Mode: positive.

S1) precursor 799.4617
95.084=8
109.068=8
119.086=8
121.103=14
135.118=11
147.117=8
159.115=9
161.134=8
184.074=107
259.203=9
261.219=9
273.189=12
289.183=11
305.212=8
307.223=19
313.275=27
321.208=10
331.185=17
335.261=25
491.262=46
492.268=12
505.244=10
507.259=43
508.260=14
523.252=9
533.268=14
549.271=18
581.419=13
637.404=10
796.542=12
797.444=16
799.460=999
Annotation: Low-mass fragments fit 147.117 C11H15+, 119.086 C9H11+. No formula scored well. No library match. Retention 7.8 min.

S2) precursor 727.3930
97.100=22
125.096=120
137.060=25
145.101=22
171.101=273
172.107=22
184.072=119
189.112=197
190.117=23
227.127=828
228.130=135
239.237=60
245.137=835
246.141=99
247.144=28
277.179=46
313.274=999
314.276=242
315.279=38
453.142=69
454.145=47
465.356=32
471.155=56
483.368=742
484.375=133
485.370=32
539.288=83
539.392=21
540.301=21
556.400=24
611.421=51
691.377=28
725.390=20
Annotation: Tentatively the lipid SQDG 25:1;O2 (C34H62O14S, [M+H]+). Retention 7.4 min.

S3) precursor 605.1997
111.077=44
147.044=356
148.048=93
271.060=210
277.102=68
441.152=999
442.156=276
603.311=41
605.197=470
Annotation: Likely formula C31H34O11 ([M+Na]+, ion C31H34NaO11+). Retention 6.4 min.

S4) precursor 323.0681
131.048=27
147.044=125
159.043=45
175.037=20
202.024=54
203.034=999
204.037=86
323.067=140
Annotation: Fragment formulas: 203.034 C11H7O4+, 147.044 C9H7O2+. Tentatively CC(C)(Cl)C(O)COc1c2ccoc2cc2oc(=O)ccc12 (C16H15ClO5, [M+H]+). Class: Coumarins and derivatives. Retention 5.7 min.
Possible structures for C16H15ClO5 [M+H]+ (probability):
  CC(C)(Cl)C(O)COc1c2ccoc2cc2oc(=O)ccc12 (0.56)
  CC(C)(Cl)C(O)COc1coc2cc3oc(=O)ccc3cc12 (in silico) (0.03)
  something else (0.41)

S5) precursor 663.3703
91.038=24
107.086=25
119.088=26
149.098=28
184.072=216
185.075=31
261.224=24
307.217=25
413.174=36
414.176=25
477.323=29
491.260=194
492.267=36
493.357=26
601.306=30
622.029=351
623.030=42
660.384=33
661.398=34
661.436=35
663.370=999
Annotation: Low-mass fragments fit 107.086 C8H11+, 91.038 C3H7O3+. No formula scored well. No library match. Retention 7.4 min.

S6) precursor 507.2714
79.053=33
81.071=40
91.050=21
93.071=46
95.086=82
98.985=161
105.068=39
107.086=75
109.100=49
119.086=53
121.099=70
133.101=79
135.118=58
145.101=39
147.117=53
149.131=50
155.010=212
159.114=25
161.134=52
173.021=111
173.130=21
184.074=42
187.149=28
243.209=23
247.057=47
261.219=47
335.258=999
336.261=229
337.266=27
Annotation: Probably LPG 18:3, C24H43O9P, as [M+H]+. Retention 6.6 min.

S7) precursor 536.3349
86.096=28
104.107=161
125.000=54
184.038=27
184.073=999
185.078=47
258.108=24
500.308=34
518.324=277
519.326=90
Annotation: Neutral losses: H2O to 518.324. Assigned ions: 518.324 C26H49NO7P+, 184.073 C5H15NO4P+, 125.000 C2H6O4P+, 104.107 C5H14NO+. Likely formula C26H50NO8P ([M+H]+, ion C26H51NO8P+). Class: Glycerophospholipids. Retention 5.8 min.

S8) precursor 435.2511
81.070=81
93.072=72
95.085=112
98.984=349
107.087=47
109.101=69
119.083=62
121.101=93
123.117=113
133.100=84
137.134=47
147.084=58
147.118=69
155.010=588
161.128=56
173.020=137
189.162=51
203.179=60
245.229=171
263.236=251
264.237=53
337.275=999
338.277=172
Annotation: Neutral losses: H3PO4 to 337.275. Tentatively the lipid LPA 18:2 (C21H39O7P, [M+H]+). Retention 7.2 min.

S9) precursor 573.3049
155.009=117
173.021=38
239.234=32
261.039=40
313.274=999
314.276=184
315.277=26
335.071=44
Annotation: Probably LPI 16:0, C25H49O12P, as [M+H]+. Retention 6.8 min.

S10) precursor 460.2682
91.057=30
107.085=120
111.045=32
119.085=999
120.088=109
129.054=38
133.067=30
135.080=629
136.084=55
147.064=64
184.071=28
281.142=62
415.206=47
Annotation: Ion formula probably C26H38NO6+. A better scan would help confirm this. Retention 6.3 min.

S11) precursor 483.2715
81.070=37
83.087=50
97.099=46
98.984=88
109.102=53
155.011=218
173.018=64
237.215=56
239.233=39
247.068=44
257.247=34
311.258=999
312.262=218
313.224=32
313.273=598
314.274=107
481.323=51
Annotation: Tentatively the lipid LPG 16:1 (C22H43O9P, [M+H]+). Retention 7.0 min.

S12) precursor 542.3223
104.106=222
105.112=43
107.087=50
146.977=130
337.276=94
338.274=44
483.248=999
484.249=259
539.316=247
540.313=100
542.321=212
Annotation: Neutral losses: C3H9N to 483.248. Likely formula C26H50NO7P ([M+Na]+, ion C26H50NNaO7P+). Class: Glycerophospholipids. Retention 6.8 min.

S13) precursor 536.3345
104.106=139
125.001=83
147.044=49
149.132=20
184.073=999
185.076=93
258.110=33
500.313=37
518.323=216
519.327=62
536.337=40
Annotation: Neutral losses: H2O to 518.323. Likely formula C26H50NO8P ([M+H]+, ion C26H51NO8P+). Class: Glycerophospholipids. Retention 5.7 min.

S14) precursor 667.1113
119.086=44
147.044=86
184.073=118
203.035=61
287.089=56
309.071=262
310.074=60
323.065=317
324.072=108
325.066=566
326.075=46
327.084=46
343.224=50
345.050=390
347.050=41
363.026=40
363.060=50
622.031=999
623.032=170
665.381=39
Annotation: The ion is C32H30Cl2NaO10+. Class: Coumarins and derivatives. Another ion of the same compound would help confirm this. Retention 5.9 min.

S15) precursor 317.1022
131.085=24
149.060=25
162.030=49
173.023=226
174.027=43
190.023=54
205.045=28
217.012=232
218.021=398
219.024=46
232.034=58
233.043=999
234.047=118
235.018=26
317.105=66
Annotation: Tentatively Byakangelicol, COc1c2ccoc2c(OCC2OC2(C)C)c2oc(=O)ccc12 or a related isomer (C17H16O6, [M+H]+). Class: Coumarins and derivatives. Retention 5.7 min.
Possible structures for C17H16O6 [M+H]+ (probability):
  Byakangelicol, COc1c2ccoc2c(OCC2OC2(C)C)c2oc(=O)ccc12 (0.14)
  Isobyakangelicol, COc1c2ccoc2c(OCC(=O)C(C)C)c2oc(=O)ccc12 (0.10)
  Apaensin, C=C(C)C(O)COc1c2ccoc2c(OC)c2oc(=O)ccc12 (0.05)
  something else (0.71)

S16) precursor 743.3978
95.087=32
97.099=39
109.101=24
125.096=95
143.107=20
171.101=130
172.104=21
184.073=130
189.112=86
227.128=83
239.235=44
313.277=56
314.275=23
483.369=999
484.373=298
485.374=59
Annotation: Tentatively the lipid PI 25:1;O2 (C34H63O15P, [M+H]+). Retention 7.3 min.

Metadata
Source given for the study: food metagenome
Acquired on: maXis
Study design: Untargeted LC-MS/MS metabolomics of a wide range of fruit, vegetable and other plant foods extracted with ethanol, as part of the Global FoodOmics project. Runs are single food items, with solvent blanks and standard mixes; no treatment comparison is intended.
Preparation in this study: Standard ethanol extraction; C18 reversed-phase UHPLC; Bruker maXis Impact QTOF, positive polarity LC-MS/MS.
This injection: method: C18 RP-UHPLC, positive mode, maXis Impact; material: dried parsley; extract: ethanol
Title: GFOP - Food - Plate20 fruit/veg
